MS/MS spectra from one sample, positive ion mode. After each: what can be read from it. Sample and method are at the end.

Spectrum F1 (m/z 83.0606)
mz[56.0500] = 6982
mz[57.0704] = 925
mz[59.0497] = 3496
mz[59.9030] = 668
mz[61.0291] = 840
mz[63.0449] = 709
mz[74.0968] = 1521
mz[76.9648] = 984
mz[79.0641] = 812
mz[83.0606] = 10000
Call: Neutral losses: HCN to 56.0500. Tentatively Fomepizole, Cc1cn[nH]c1 (C4H6N2, [M+H]+). Eluted at 3.5 min.

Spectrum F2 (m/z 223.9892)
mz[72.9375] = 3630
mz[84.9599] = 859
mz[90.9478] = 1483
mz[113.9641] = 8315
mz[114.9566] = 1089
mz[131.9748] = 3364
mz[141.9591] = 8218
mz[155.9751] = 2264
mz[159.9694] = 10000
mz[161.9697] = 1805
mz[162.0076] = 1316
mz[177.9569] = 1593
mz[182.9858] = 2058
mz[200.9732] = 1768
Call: Reads as inorganic or metal-containing ion. (p = 0.80). Eluted at 3.6 min.

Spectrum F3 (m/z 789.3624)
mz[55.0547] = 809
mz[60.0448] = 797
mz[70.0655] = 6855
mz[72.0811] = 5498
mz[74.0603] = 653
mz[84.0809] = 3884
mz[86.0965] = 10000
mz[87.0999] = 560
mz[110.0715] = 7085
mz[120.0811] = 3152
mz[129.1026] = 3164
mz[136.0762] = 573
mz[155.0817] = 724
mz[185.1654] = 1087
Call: Small ions: 110.0715 C5H8N3+, 86.0965 C5H12N+, 70.0655 C4H8N+. Eluted at 3.7 min.

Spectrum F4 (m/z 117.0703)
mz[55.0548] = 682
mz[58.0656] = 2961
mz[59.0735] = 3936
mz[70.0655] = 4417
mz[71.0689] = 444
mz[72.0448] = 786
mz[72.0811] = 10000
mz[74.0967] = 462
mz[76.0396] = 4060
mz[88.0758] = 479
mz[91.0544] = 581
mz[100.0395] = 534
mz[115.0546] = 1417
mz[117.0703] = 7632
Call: Small ions: 115.0546 C9H7+, 91.0544 C7H7+. Eluted at 3.7 min.

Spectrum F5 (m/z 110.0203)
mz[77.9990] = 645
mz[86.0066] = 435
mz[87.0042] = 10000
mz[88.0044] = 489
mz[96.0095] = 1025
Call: Probably not a sample metabolite as such: magnesium adduct ion, MgC2H4N3O+. A better scan would help confirm this. (p = 0.90). Eluted at 3.7 min.

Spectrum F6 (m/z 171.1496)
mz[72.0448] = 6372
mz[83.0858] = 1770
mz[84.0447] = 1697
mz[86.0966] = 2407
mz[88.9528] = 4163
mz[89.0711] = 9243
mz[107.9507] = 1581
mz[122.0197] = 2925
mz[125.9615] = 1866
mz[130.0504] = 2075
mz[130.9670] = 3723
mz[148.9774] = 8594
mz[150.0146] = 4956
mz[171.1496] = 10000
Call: Peaks explained: 89.0711 C3H9N2O+, 72.0448 C3H6NO+. Tentatively 3-Cyclohexyl-1,1-dimethylurea, CN(C)C(=O)NC1CCCCC1 (C9H18N2O, [M+H]+). Much of the strong signal is not assigned to this ion. Eluted at 3.4 min.

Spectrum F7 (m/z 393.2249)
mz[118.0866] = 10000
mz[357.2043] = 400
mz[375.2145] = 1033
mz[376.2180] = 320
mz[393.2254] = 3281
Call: Neutral losses: H2O to 375.2145. Best ion formula, uncertain: C20H34NaO6+. A better scan would help confirm this. Much of the strong signal is not assigned to this ion. Eluted at 3.6 min.

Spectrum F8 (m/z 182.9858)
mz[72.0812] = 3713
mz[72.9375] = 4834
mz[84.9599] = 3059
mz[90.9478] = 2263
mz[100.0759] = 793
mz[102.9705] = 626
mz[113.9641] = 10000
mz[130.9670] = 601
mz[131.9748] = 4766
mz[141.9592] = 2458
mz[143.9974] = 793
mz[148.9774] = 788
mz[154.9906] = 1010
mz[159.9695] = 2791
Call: Probably not a sample metabolite as such: iron adduct ion, FeC5H7N2O2+. (p = 0.82). Eluted at 3.4 min.

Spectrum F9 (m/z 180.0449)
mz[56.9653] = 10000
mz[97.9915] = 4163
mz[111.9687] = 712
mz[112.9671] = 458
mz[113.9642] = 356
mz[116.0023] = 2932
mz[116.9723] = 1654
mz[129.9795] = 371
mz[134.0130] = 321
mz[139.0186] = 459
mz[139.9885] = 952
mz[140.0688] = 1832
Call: Probably not a sample metabolite as such: calcium adduct ion, CaC6H10N3O+. (p = 0.52). Eluted at 3.5 min.

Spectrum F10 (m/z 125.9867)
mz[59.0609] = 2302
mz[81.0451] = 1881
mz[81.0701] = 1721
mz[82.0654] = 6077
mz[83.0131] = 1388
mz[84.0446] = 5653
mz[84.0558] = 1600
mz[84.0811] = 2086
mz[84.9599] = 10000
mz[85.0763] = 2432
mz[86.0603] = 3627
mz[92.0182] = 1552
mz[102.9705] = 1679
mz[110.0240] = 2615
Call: Unassigned. Eluted at 3.6 min.

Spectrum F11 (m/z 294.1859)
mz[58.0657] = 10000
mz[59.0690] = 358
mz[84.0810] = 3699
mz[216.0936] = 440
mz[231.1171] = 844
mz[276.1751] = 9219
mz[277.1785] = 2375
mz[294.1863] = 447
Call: Neutral losses: H2O to 276.1751. Assigned ions: 276.1751 C20H22N+, 84.0810 C5H10N+, 58.0657 C3H8N+. Tentatively E-10-Hydroxyamitriptyline, CN(C)CCC=C1c2ccccc2CC(O)c2ccccc21 (C20H23NO, [M+H]+). (p = 0.70). Eluted at 3.4 min.
Ranked candidates for C20H23NO [M+H]+: E-10-Hydroxyamitriptyline, CN(C)CCC=C1c2ccccc2CC(O)c2ccccc21: 0.70 | CN(C)CCCC1(O)c2ccccc2C=Cc2ccccc21: 0.07 | other: 0.23

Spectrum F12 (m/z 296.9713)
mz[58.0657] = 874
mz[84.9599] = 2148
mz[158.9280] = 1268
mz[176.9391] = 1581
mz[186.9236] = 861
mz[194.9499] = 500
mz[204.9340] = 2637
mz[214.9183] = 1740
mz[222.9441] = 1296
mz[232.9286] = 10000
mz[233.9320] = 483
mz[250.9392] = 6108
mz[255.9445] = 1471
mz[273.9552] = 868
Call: Reads as inorganic or metal-containing ion. (p = 0.80). Eluted at 3.5 min.

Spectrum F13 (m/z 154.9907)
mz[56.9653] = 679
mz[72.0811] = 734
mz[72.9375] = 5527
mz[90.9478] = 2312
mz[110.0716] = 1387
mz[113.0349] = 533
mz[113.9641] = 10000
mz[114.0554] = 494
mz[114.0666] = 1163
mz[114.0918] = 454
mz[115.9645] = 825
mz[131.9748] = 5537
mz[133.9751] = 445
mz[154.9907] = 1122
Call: Reads as inorganic or metal-containing ion. (p = 0.80). Eluted at 3.4 min.

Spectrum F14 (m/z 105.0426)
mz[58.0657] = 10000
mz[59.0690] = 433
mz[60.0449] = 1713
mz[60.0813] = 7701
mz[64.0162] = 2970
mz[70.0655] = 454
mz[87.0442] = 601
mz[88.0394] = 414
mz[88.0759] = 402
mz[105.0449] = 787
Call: Ion formula C4H6N2Na+; adduct and structure open. This ion alone may not settle the call. Eluted at 3.5 min.

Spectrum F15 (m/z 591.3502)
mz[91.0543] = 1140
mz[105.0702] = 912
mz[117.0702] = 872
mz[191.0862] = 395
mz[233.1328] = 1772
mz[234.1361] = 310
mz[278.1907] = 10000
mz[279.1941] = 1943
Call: Small ions: 117.0702 C9H9+, 105.0702 C8H9+, 91.0543 C7H7+. Eluted at 3.7 min.

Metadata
Sample origin: Mus musculus
Mass spectrometer: Q Exactive
Study design: Mice were raised for 10 weeks under normal oxygen or intermittent hypoxia.
Material: pulmonary artery
Dataset: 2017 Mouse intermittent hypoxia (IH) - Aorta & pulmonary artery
